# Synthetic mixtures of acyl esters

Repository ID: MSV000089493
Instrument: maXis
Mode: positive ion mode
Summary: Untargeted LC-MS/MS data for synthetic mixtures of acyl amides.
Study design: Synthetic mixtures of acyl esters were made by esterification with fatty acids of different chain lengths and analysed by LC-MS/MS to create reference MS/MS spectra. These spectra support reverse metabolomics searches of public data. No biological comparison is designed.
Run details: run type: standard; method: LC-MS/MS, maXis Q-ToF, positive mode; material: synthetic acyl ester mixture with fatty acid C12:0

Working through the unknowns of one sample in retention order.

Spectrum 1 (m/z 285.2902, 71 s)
peak(147.115, 3);
peak(167.085, 3);
peak(183.175, 7) "C12H23O+ (C5H14N2 lost)";
peak(240.233, 100) "C15H30NO+ (C2H7N lost)";
peak(241.236, 22);
peak(254.247, 10) "C16H32NO+ (CH5N lost)";
peak(255.263, 3);
peak(285.291, 9) "C17H37N2O+ (precursor)"
Call: Likely N-[3-(Dimethylamino)propyl]dodecanamide, CCCCCCCCCCCC(=O)NCCCN(C)C or a close isomer (C17H36N2O, [M+H]+). Likely class: Fatty Acyls. (p = 0.89).
Possible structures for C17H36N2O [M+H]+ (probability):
0.89 N-[3-(Dimethylamino)propyl]dodecanamide, CCCCCCCCCCCC(=O)NCCCN(C)C
0.11 not listed

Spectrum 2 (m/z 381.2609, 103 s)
peak(171.063, 47) "C6H12NaO4+";
peak(173.079, 9) "C6H14NaO4+";
peak(243.089, 3);
peak(259.119, 5);
peak(381.262, 100) "C20H38NaO5+ (precursor)"
Call: Tentative composition C20H38NaO5+. A better scan would help confirm this. (p = 0.81)

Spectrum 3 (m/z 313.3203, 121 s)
peak(149.061, 7);
peak(154.944, 8);
peak(172.954, 10);
peak(223.061, 6);
peak(225.043, 33);
peak(268.264, 100) "C17H34NO+ (C2H7N lost)";
peak(269.267, 22);
peak(282.280, 5);
peak(313.321, 9) "C19H41N2O+ (precursor)"
Call: Likely formula C19H40N2O ([M+H]+, ion C19H41N2O+). (p = 0.72).
Possible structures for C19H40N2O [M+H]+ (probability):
0.22 N-[3-(dimethylamino)propyl]tetradecanamide, CCCCCCCCCCCCCC(=O)NCCCN(C)C
0.10 N-[2-(dimethylamino)ethyl]-N-methyltetradecanamide, CCCCCCCCCCCCCC(=O)N(C)CCN(C)C
0.68 not listed

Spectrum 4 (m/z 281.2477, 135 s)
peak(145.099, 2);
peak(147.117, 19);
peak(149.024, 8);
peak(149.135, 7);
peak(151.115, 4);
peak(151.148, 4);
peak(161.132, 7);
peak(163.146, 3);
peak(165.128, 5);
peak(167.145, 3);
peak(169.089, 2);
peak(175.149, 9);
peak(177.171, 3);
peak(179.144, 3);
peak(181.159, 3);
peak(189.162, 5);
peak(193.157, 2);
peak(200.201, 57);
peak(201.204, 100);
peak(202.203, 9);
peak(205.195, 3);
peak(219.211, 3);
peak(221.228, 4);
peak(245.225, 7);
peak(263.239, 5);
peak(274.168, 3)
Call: Likely formula C18H32O2 ([M+H]+, ion C18H33O2+). Some main peaks are unassigned, so the spectrum may be mixed.

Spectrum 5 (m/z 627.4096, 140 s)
peak(155.067, 3);
peak(195.100, 3);
peak(301.138, 2);
peak(323.144, 2);
peak(325.127, 3);
peak(325.199, 100) "C16H30NaO5+";
peak(326.205, 28);
peak(327.079, 23);
peak(327.135, 2);
peak(328.084, 7);
peak(329.159, 4);
peak(331.180, 3);
peak(353.178, 2);
peak(397.219, 2);
peak(624.031, 19);
peak(625.031, 2)
Call: Tentative composition C32H60NaO10+. (p = 0.87)

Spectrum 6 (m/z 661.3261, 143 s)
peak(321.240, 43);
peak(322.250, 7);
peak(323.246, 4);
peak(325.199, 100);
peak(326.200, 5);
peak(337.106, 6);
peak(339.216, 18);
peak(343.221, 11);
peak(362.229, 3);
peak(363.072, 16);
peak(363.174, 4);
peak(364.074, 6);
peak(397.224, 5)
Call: Ranked ion formulas (unconfirmed): C39H46N2NaO6+, score 0.12. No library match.

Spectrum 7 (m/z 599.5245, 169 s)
peak(147.117, 20) "C11H15+";
peak(149.132, 23) "C11H17+";
peak(151.111, 15) "C10H15O+";
peak(151.148, 7) "C11H19+";
peak(153.127, 10) "C10H17O+";
peak(161.133, 22) "C12H17+";
peak(163.149, 17) "C12H19+";
peak(165.127, 22) "C11H17O+";
peak(165.165, 11) "C12H21+";
peak(167.143, 12) "C11H19O+";
peak(175.149, 18) "C13H19+";
peak(179.143, 18) "C12H19O+";
peak(179.180, 12) "C13H23+";
peak(181.159, 13) "C12H21O+";
peak(189.164, 8) "C14H21+";
peak(193.159, 18) "C13H21O+";
peak(207.175, 11) "C14H23O+";
peak(211.168, 8);
peak(221.227, 12) "C16H29+";
peak(245.227, 72) "C18H29+";
peak(246.231, 14);
peak(247.242, 12) "C18H31+";
peak(263.238, 100) "C18H31O+";
peak(264.240, 25);
peak(265.252, 19) "C18H33O+";
peak(281.247, 42) "C18H33O2+";
peak(282.253, 8);
peak(283.264, 19) "C18H35O2+"
Call: Tentative composition C36H71O6+. (p = 0.59).
Possible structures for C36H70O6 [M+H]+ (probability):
0.04 12-hydroxy-2-(12-hydroxyoctadecanoyloxy)octadecanoic acid, CCCCCCC(O)CCCCCCCCCCC(=O)OC(CCCCCCCCCC(O)CCCCCC)C(=O)O
0.03 CCCCCCC(O)CCCCCCCCCCC(=O)OC(CCCCCC)CCC(O)CCCCCCCC(=O)O (in silico)
0.03 CCCCCCC(CCCCCCCCCCC(=O)O)OC(=O)CCCCCCCCCCC(O)CCCCCCO (in silico)
0.90 not listed

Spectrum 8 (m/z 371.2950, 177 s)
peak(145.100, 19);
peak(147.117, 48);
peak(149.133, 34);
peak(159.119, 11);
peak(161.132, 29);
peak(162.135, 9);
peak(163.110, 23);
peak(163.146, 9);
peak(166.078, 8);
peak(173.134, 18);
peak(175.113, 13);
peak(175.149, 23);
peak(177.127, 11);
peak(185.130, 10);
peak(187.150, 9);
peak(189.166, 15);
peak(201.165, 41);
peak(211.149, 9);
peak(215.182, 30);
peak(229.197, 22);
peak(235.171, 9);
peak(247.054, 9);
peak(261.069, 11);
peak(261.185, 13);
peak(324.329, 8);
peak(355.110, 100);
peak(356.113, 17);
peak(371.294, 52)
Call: Tentative composition C25H39O2+. A better scan would help confirm this.

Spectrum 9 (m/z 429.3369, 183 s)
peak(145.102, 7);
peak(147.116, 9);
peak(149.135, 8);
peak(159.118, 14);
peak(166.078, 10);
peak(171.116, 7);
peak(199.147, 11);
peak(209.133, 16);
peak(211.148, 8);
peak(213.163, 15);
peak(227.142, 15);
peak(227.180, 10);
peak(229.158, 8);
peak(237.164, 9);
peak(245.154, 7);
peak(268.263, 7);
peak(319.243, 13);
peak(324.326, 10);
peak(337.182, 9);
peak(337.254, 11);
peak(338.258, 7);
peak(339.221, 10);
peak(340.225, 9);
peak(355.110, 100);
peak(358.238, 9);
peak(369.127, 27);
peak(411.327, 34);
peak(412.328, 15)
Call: Composition C28H45O3+; not identified further. Some main peaks are unassigned, so the spectrum may be mixed.

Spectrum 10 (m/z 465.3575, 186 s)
peak(145.103, 19);
peak(147.116, 18);
peak(157.100, 11);
peak(159.117, 27) "C12H15+";
peak(161.132, 11) "C12H17+";
peak(173.132, 18) "C13H17+";
peak(175.147, 17);
peak(185.134, 16);
peak(197.130, 9);
peak(199.148, 32) "C15H19+";
peak(209.134, 10);
peak(211.148, 27) "C16H19+";
peak(213.164, 34) "C16H21+";
peak(214.166, 12);
peak(215.178, 12);
peak(225.163, 13) "C17H21+";
peak(227.143, 35) "C16H19O+";
peak(227.200, 31) "C14H27O2+";
peak(229.160, 9);
peak(239.179, 9) "C18H23+";
peak(241.193, 13);
peak(245.153, 19) "C16H21O2+";
peak(317.251, 11);
peak(319.244, 23);
peak(337.254, 31);
peak(411.326, 100) "C28H43O2+ (3 H2O lost)";
peak(412.331, 47);
peak(463.307, 14)
Call: Likely formula C28H48O5 ([M+H]+, ion C28H49O5+). Likely class: Steroids and steroid derivatives. (p = 0.84).
Possible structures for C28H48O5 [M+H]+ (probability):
0.19 CCCCOC(=O)CCC(C)C1CCC2C3C(O)CC4CC(O)CCC4(C)C3CC(O)C12C
0.15 CC(C)COC(=O)CCC(C)C1CCC2C3C(O)CC4CC(O)CCC4(C)C3CC(O)C12C
0.06 CC(CCC(=O)OC(C)(C)C)C1CCC2C3C(O)CC4CC(O)CCC4(C)C3CC(O)C12C
0.60 not listed

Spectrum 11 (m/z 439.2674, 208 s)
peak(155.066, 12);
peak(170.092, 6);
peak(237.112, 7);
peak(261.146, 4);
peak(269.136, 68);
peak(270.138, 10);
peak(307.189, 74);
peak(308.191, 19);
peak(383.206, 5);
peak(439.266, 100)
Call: Likely formula C22H40O7 ([M+Na]+, ion C22H40NaO7+).

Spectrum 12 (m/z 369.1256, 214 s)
peak(153.071, 3) "C12H9+";
peak(165.070, 33) "C13H9+";
peak(166.078, 44) "C13H10+•";
peak(167.029, 2);
peak(167.080, 6);
peak(168.083, 2);
peak(175.016, 3) "C6H8O4P+ (C15H14 lost)";
peak(179.084, 7);
peak(180.092, 10);
peak(181.101, 9) "C14H13+ (C7H9O4P lost)";
peak(189.030, 3) "C7H10O4P+ (C14H12 lost)";
peak(196.088, 5) "C14H12O+•";
peak(197.094, 2);
peak(199.111, 2) "C14H15O+ (C7H7O3P lost)";
peak(241.100, 5);
peak(243.058, 13);
peak(244.063, 3);
peak(256.123, 9);
peak(257.128, 3);
peak(261.067, 31) "C14H14O3P+ (C7H8O lost)";
peak(262.071, 6);
peak(275.082, 2) "C15H16O3P+ (C6H6O lost)";
peak(279.079, 14) "C14H16O4P+ (C7H6 lost)";
peak(280.081, 4);
peak(293.216, 2);
peak(324.325, 4);
peak(367.248, 4);
peak(369.126, 100) "C21H22O4P+ (precursor)"
Call: Likely formula C21H21O4P ([M+H]+, ion C21H22O4P+). Likely class: Organic phosphoric acids and derivatives. (p = 0.98).
Possible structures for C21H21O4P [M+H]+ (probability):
0.21 Tri-o-tolyl phosphate, Cc1ccccc1OP(=O)(Oc1ccccc1C)Oc1ccccc1C
0.15 Tris(4-methylphenyl) phosphate, Cc1ccc(OP(=O)(Oc2ccc(C)cc2)Oc2ccc(C)cc2)cc1
0.11 Tri-m-Tolyl Phosphate, Cc1cccc(OP(=O)(Oc2cccc(C)c2)Oc2cccc(C)c2)c1
0.03 Cc1ccc(OP(=O)(Oc2cccc(C)c2)Oc2cccc(C)c2)cc1
0.50 not listed

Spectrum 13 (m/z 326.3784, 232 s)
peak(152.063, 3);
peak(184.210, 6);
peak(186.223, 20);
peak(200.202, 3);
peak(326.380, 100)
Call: Tentatively Didecyl-dimethylammonium, CCCCCCCCCC[N+](C)(C)CCCCCCCCCC or a related isomer (C22H48N, [M]+).

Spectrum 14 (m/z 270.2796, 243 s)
peak(158.154, 3) "C9H20NO+ (C8H16 lost)";
peak(200.201, 64) "C12H26NO+ (C5H10 lost)";
peak(201.204, 9);
peak(270.280, 100) "C17H36NO+ (precursor)"
Call: Likely formula C17H35NO ([M+H]+, ion C17H36NO+). Likely class: Fatty Acyls. (p = 1.00).
Possible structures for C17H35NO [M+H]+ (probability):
0.30 amylamine-C12:0, CCCCCCCCCCCC(=O)NCCCCC
0.70 not listed

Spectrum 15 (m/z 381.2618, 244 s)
peak(183.100, 18) "C8H16NaO3+ (C12H22O2 lost)";
peak(221.152, 4) "C12H22NaO2+ (C8H16O3 lost)";
peak(239.131, 3);
peak(270.280, 4);
peak(381.263, 100) "C20H38NaO5+ (precursor)"
Call: Tentative composition C20H38NaO5+. (p = 0.89)

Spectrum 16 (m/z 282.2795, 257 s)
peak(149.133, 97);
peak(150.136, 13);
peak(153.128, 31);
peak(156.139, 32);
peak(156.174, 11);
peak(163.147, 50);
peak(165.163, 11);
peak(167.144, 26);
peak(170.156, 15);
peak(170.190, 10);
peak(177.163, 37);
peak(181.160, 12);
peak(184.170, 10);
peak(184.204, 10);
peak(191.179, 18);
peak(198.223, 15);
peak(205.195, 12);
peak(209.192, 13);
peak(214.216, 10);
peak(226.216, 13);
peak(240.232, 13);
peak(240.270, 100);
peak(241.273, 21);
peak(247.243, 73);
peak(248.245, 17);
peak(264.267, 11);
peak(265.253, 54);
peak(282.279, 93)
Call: Likely formula C18H35NO ([M+H]+, ion C18H36NO+).

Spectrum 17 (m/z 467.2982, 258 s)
peak(155.068, 6) "C6H12NaO3+";
peak(233.153, 4);
peak(237.108, 4);
peak(269.136, 51) "C12H22NaO5+ (C12H22O2 lost)";
peak(270.145, 4);
peak(335.220, 35) "C18H32NaO4+ (C6H12O3 lost)";
peak(336.225, 8);
peak(368.354, 4);
peak(465.234, 5);
peak(467.299, 100) "C24H44NaO7+ (precursor)"
Call: Likely formula C24H44O7 ([M+Na]+, ion C24H44NaO7+). (p = 0.82)

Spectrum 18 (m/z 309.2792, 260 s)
peak(147.116, 100) "C11H15+ (C9H22O2 lost)";
peak(148.122, 19);
peak(149.133, 50) "C11H17+ (C9H20O2 lost)";
peak(151.110, 22);
peak(151.147, 18) "C11H19+ (C9H18O2 lost)";
peak(152.945, 7);
peak(153.125, 13);
peak(161.132, 88) "C12H17+ (C8H20O2 lost)";
peak(162.136, 13);
peak(163.149, 36);
peak(164.148, 8);
peak(165.127, 27) "C11H17O+ (C9H20O lost)";
peak(165.164, 18) "C12H21+ (C8H16O2 lost)";
peak(167.141, 7);
peak(175.148, 41);
peak(176.153, 6);
peak(177.164, 10) "C13H21+ (C7H16O2 lost)";
peak(179.143, 16) "C12H19O+ (C8H18O lost)";
peak(179.179, 20) "C13H23+ (C7H14O2 lost)";
peak(181.160, 14) "C12H21O+ (C8H16O lost)";
peak(189.164, 32);
peak(203.180, 9);
peak(205.196, 5) "C15H25+ (C5H12O2 lost)";
peak(207.172, 6);
peak(219.211, 16) "C16H27+ (C4H10O2 lost)";
peak(245.227, 84) "C18H29+ (C2H8O2 lost)";
peak(246.231, 11);
peak(263.238, 44) "C18H31O+ (C2H6O lost)"
Call: A weak lead: FA 18:2 ethyl ester, C20H36O2, [M+H]+. (p = 0.60)

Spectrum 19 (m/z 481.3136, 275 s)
peak(155.067, 7);
peak(183.100, 5) "C8H16NaO3+";
peak(197.113, 3);
peak(209.113, 3);
peak(237.108, 4);
peak(269.136, 30) "C12H22NaO5+";
peak(270.138, 4);
peak(321.203, 20) "C17H30NaO4+ (C8H16O3 lost)";
peak(322.228, 3);
peak(324.333, 19);
peak(325.200, 17) "C16H30NaO5+ (C9H16O2 lost)";
peak(325.325, 4);
peak(326.206, 3);
peak(349.234, 25) "C19H34NaO4+ (C6H12O3 lost)";
peak(363.281, 4);
peak(479.363, 3);
peak(481.314, 100) "C25H46NaO7+ (precursor)"
Call: Tentative composition C25H46NaO7+. A better scan would help confirm this. (p = 0.71)
